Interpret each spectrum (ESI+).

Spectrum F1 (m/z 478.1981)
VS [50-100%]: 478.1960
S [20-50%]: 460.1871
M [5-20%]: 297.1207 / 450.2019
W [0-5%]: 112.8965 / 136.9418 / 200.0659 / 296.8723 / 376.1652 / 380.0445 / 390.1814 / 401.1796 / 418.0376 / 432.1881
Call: Ranked ion formulas (unconfirmed): C23H29FN3O7+, score 0.16. It comes off at 23 s.

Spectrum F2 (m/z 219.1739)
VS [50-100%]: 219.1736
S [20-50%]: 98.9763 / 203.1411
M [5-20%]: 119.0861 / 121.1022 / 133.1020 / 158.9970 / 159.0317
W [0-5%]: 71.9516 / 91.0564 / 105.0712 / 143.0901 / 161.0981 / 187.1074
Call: Best ion formula, uncertain: C15H23O+. This spectrum alone may not be enough to confirm it. It comes off at 35 s.

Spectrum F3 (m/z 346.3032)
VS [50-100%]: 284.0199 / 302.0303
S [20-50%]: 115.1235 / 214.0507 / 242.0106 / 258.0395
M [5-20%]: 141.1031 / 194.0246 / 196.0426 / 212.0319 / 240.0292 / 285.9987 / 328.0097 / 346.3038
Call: Small ions: 141.1031 C7H13N2O+, 115.1235 C6H15N2+. It comes off at 36 s.

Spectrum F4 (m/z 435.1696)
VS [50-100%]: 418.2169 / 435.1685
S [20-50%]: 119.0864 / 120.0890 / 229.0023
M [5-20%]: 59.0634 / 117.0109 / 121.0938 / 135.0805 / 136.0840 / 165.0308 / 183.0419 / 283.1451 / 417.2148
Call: Best ion formula, uncertain: C19H33O7P2+. It comes off at 36 s.

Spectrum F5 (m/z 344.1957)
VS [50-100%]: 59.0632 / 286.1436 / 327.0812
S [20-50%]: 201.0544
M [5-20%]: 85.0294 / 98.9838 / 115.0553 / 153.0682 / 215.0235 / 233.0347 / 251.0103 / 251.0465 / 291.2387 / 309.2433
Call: Small ions: 115.0553 C9H7+, 85.0294 C4H5O2+. It comes off at 37 s.

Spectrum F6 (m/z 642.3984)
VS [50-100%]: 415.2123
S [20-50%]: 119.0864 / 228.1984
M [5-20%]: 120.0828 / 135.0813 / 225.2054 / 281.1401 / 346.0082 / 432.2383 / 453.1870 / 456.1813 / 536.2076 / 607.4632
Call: Small ions: 135.0813 C9H11O+, 119.0864 C9H11+. It comes off at 39 s.

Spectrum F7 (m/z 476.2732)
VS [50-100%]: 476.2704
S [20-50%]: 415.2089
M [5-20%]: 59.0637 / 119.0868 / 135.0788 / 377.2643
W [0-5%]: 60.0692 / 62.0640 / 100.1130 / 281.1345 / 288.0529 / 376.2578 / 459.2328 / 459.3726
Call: Small ions: 119.0868 C9H11+, 100.1130 C6H14N+. It comes off at 40 s.

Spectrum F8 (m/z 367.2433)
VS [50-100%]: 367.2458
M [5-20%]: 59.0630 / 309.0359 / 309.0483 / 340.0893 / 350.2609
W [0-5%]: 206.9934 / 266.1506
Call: Best ion formula, uncertain: C19H36NaO5+. This ion alone may not settle the call. It comes off at 69 s.

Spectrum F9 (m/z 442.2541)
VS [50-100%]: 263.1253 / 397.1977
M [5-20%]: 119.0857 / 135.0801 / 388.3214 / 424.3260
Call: Ranked ion formulas (unconfirmed): C21H36N3O7+, score 0.12. Precursor loses C2H7N to 397.1977. Small ions: 119.0857 C9H11+. It comes off at 69 s.

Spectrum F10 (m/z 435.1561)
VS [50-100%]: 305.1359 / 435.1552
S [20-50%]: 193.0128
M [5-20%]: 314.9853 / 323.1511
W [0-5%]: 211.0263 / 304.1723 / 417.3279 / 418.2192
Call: Best ion formula, uncertain: C24H28KO5+. This ion alone may not settle the call. It comes off at 71 s.

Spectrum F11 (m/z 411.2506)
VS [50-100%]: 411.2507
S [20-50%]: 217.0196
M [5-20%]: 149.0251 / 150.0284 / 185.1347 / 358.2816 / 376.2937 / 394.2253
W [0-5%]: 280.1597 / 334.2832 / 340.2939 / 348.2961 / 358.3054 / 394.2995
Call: The ion is C21H40KO5+. This ion alone may not settle the call. It comes off at 79 s.

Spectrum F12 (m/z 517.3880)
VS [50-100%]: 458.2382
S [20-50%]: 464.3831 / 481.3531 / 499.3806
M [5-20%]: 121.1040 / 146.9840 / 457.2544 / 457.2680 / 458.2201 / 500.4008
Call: Best ion formula, uncertain: C32H53O5+. This ion alone may not settle the call. It comes off at 80 s.

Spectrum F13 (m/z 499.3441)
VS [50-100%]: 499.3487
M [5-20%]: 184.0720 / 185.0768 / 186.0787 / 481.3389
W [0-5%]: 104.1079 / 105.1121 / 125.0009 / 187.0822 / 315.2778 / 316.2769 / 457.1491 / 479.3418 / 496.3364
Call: Small ions: 104.1079 C5H14NO+. Commonly read as 104.1079 (choline), though other structures fit. It comes off at 101 s.

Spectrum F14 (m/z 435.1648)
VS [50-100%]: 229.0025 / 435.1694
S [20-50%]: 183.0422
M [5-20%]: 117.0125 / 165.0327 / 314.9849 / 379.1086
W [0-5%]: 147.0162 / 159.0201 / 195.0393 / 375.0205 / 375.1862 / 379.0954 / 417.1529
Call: Ion C19H33O7P2+, likely [M+H]+ of C19H32O7P2; structure open. Confidence 0.79. It comes off at 109 s.
Peaks: 159.0201 C6H8O3P+; 229.0025 C5H11O6P2+; 379.1086 C15H25O7P2+; 435.1694 C19H33O7P2+ (precursor)
Candidates for C19H32O7P2 [M+H]+, with the chance of each: 0.18 CC(C)(C)c1ccc(OP2OCC(CO)(COP(O)O)CO2)c(C(C)(C)C)c1 (in silico); 0.82 none of these

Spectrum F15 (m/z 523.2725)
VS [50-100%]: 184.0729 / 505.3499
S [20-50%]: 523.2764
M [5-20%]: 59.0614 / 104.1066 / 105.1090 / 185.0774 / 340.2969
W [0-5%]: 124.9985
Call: Small ions: 104.1066 C5H14NO+, 59.0614 C2H7N2+. Commonly read as 104.1066 (choline), though other structures fit. It comes off at 122 s.

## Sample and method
Sample origin: Homo sapiens
Study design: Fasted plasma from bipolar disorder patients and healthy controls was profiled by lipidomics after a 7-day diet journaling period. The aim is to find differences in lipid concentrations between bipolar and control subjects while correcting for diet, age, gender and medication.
Material: fasted plasma
Clinical group: healthy control
Method: positive mode QTOF
Study: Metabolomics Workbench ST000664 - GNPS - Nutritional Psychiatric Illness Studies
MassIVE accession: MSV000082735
